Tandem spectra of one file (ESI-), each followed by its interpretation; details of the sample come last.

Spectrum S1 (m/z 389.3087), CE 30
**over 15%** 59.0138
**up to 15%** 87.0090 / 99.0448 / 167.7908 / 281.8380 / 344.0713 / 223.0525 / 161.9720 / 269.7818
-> Candidate ion formulas, none certain: C22H45O3S- (51% of fragment height). Top candidate: [M-H]- of C22H46O3S. Assuming C22H45O3S-: fragments: 99.0448 C5H7O2-, 87.0090 C3H3O3-, 59.0138 C2H3O2-. The spectrum may be mixed. tR 7.2 min.

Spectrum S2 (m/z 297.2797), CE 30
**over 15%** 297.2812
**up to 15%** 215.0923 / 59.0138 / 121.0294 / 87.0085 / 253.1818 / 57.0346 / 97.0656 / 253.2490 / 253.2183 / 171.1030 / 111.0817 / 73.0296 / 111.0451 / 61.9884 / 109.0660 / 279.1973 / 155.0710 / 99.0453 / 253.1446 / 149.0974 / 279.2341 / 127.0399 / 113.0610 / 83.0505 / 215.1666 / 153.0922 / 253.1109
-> The ion is C19H37O2-. The spectrum may be mixed. tR 7.2 min.

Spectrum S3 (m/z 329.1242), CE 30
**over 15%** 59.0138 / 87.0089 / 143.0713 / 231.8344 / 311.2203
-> The ion is C15H21O8-. This scan alone may not settle the call. The spectrum may be mixed. tR 7.2 min.
Peak formulas, by exact mass: 143.0713: C7H11O3- | 87.0089: C3H3O3- | 59.0138: C2H3O2-

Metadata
Organism or sample type: Caenorhabditis elegans
Mass spectrometer: Thermo Orbitrap ID-X Tribrid
Preparation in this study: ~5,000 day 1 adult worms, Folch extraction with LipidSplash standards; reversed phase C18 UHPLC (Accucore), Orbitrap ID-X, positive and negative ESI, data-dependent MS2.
Material: whole worms (day 1 adults)
Time: day 1 adult
Method: negative mode lipidomics, C18
Medium: NGM plates with OP50, 51 mM NaCl
Genotype: osm-8(dr170) mutant
Project: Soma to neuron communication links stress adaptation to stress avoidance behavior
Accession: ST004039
